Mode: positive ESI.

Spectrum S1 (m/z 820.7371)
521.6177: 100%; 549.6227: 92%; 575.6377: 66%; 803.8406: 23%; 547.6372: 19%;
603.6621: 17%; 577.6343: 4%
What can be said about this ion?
Best ion formula, uncertain: C51H98NO6+. tR 69.6 min.

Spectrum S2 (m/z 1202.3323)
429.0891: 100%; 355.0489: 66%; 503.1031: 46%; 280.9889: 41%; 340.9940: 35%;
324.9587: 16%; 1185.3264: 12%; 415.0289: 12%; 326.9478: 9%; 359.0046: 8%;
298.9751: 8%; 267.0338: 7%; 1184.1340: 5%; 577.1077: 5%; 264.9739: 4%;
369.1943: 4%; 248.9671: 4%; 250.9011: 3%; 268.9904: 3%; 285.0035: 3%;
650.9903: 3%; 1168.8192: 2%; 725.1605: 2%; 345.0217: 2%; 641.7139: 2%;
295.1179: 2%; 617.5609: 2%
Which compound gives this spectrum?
Likely siloxane background ion. A better scan would help confirm this. Estimated probability 0.93. tR 69.5 min.

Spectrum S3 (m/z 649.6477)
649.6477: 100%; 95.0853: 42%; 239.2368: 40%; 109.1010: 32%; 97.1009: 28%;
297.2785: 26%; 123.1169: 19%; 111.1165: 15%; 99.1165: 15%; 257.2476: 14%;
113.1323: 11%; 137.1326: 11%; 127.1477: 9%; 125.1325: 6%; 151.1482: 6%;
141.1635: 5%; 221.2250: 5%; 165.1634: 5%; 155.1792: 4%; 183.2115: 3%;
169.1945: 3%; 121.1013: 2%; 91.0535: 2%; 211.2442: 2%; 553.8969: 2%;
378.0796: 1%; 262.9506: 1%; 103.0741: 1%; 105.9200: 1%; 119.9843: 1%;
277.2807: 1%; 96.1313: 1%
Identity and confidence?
Best ion formula, uncertain: C43H85O3+. Another ion of the same compound would help confirm this. Estimated probability 0.61. tR 69.4 min.
Peak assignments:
  649.6477 precursor
  297.2785 C19H37O2+
  257.2476 C16H33O2+
  239.2368 C16H31O+
  183.2115 C13H27+
  169.1945 C12H25+
  165.1634 C12H21+
  155.1792 C11H23+
  151.1482 C11H19+
  141.1635 C10H21+
  137.1326 C10H17+
  127.1477 C9H19+
  125.1325 C9H17+
  123.1169 C9H15+
  121.1013 C9H13+
  113.1323 C8H17+
  111.1165 C8H15+
  109.1010 C8H13+
  99.1165 C7H15+
  97.1009 C7H13+
  95.0853 C7H11+
  91.0535 C7H7+

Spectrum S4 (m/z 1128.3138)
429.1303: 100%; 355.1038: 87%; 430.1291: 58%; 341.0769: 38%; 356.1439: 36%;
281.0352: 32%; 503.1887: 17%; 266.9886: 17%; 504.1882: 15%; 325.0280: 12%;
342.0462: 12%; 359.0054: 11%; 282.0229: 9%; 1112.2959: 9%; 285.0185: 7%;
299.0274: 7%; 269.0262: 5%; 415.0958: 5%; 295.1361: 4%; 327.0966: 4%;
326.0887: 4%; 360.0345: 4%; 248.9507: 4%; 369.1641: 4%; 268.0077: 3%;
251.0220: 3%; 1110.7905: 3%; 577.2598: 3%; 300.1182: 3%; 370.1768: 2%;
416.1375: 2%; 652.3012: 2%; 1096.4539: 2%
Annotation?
Likely siloxane background ion. A better scan would help confirm this. Estimated probability 0.93. tR 68.9 min.

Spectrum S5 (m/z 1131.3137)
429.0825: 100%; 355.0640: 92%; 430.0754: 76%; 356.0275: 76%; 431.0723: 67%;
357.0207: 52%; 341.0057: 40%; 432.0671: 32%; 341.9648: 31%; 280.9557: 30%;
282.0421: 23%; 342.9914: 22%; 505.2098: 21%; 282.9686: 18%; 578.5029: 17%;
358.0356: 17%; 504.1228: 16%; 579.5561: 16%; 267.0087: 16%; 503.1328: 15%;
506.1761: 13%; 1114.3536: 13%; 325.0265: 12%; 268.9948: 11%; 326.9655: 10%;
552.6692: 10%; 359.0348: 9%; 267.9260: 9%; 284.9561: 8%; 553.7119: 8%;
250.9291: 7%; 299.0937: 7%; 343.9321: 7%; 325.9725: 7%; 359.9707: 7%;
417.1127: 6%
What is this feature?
Likely siloxane background ion. A better scan would help confirm this. Estimated probability 0.93. tR 69.0 min.

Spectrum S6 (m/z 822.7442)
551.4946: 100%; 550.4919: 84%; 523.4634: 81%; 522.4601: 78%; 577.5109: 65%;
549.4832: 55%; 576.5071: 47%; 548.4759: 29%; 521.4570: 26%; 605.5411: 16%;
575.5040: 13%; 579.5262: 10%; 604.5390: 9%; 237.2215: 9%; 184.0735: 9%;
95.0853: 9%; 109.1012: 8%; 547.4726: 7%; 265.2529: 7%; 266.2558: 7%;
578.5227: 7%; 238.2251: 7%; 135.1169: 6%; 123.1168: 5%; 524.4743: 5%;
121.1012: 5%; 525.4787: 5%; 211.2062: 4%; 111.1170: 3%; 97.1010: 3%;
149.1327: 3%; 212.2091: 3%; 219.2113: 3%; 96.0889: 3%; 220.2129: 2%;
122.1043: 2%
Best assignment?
Best ion formula, uncertain: C51H98NO6+. The selected precursor is its M+2 isotope peak. tR 69.6 min.

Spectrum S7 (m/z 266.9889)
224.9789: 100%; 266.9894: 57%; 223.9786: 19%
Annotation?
Likely inorganic or metal-containing ion. Estimated probability 0.80. tR 69.2 min.

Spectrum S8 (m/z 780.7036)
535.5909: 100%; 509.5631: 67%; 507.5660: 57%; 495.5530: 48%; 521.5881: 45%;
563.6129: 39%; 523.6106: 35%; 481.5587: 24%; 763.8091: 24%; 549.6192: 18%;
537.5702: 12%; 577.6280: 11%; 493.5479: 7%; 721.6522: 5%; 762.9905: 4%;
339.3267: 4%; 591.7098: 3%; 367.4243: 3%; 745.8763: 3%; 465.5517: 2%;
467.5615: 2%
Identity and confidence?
The ion is C48H94NO6+. A better scan would help confirm this. tR 69.2 min.

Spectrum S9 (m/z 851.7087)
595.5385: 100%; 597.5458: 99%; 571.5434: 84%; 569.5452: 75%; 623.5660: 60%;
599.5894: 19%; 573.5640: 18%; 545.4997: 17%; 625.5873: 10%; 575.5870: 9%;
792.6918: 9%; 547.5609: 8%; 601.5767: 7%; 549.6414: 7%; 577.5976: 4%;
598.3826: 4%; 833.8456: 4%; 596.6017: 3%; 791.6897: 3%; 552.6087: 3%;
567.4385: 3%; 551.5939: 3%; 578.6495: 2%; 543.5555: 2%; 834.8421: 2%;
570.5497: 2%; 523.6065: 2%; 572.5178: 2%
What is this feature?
Best ion formula, uncertain: C53H96NaO6+. A better scan would help confirm this. tR 69.9 min.

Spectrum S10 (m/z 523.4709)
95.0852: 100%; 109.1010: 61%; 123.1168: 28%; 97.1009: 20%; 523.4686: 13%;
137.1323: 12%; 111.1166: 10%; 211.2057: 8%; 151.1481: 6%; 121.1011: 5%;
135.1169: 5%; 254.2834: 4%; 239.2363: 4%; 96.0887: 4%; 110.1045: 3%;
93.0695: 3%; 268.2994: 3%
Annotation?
Best ion formula, uncertain: C33H63O4+. tR 69.6 min.
Peak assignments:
  523.4686 precursor
  239.2363 C16H31O+
  211.2057 C14H27O+
  151.1481 C11H19+
  137.1323 C10H17+
  135.1169 C10H15+
  123.1168 C9H15+
  121.1011 C9H13+
  111.1166 C8H15+
  109.1010 C8H13+
  97.1009 C7H13+
  95.0852 C7H11+

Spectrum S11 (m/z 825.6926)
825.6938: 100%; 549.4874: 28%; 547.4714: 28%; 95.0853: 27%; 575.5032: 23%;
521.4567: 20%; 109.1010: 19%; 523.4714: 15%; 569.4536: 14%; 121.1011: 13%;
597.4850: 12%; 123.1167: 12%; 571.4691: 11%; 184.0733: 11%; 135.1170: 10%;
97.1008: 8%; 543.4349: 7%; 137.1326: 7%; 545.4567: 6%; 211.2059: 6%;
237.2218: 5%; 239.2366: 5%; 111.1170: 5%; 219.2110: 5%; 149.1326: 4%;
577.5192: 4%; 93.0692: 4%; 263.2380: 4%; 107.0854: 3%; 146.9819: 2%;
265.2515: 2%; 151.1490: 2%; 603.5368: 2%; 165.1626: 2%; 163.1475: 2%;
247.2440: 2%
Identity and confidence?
Fragments with one fitting formula: 163.1475 C12H19+, 149.1326 C11H17+, 137.1326 C10H17+, 135.1170 C10H15+, 123.1167 C9H15+, 121.1011 C9H13+, 111.1170 C8H15+, 109.1010 C8H13+, 107.0854 C8H11+, 97.1008 C7H13+, 95.0853 C7H11+, 93.0692 C7H9+. No formula scored well. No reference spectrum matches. tR 69.8 min.

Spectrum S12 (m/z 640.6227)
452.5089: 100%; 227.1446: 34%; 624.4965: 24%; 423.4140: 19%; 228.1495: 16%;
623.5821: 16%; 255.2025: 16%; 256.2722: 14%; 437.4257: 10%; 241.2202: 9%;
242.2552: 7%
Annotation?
Best ion formula, uncertain: C40H82NO4+. Some main peaks are unassigned, so the spectrum may be mixed. tR 69.2 min.

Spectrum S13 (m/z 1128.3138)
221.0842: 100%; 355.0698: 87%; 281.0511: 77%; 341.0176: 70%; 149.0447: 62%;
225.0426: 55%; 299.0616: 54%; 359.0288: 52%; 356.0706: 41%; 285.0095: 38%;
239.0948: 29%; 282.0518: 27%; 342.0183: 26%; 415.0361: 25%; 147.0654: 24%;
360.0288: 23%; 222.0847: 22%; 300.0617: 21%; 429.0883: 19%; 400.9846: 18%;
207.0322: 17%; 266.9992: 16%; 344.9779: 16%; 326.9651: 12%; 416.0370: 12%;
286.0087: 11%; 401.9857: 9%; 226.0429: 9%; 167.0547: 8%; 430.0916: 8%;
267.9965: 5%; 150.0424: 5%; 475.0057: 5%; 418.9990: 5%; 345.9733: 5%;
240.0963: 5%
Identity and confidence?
Fragments with one fitting formula: 149.0447 C5H9O5+, 147.0654 C6H11O4+. No formula scored well. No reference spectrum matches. tR 68.9 min.

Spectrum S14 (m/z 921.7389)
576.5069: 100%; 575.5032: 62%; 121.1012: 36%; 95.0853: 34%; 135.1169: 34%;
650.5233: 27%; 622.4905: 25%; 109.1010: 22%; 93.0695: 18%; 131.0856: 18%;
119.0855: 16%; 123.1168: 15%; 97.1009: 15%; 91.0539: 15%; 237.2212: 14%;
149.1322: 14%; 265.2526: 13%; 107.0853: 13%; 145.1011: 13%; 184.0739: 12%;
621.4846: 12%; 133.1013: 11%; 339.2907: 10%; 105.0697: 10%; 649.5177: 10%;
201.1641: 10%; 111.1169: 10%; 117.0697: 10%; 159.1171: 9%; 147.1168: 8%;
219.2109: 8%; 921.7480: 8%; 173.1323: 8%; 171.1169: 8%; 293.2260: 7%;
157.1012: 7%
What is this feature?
Fragments with one fitting formula: 173.1323 C13H17+, 171.1169 C13H15+, 159.1171 C12H15+, 157.1012 C12H13+, 149.1322 C11H17+, 147.1168 C11H15+, 145.1011 C11H13+, 135.1169 C10H15+, 133.1013 C10H13+, 131.0856 C10H11+, 123.1168 C9H15+, 121.1012 C9H13+, 119.0855 C9H11+, 117.0697 C9H9+, 111.1169 C8H15+, 109.1010 C8H13+, 107.0853 C8H11+, 105.0697 C8H9+, 97.1009 C7H13+, 95.0853 C7H11+, 93.0695 C7H9+, 91.0539 C7H7+. No formula scored well. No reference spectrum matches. tR 69.3 min.

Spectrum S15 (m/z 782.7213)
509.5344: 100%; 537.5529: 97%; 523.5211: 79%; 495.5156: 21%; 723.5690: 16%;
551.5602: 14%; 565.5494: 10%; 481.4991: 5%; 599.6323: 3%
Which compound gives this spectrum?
The ion is C48H96NO6+. A better scan would help confirm this. tR 70.0 min.

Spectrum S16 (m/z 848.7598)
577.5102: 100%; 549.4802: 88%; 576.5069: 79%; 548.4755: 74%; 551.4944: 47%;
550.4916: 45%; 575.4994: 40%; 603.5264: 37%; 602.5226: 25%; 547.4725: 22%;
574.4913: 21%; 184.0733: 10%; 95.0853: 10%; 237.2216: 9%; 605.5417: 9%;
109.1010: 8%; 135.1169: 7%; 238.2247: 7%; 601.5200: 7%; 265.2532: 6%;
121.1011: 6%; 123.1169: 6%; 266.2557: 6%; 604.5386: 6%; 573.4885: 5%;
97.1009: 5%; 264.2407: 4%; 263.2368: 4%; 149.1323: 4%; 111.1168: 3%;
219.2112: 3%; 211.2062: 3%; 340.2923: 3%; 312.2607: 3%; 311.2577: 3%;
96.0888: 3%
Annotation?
The ion is C53H100NO6+. The selected precursor is its M+2 isotope peak. tR 69.8 min.

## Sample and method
Organism or sample type: Homo sapiens
MS platform: LTQ Orbitrap Velos
Study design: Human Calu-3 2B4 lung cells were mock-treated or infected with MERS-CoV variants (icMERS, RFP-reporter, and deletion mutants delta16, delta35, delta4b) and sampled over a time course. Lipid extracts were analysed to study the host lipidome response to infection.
Time: 3 hours
Material: Calu-3 2B4 cells
Method: lipidomics, positive mode
Treatment: icMERS-CoV infection
Data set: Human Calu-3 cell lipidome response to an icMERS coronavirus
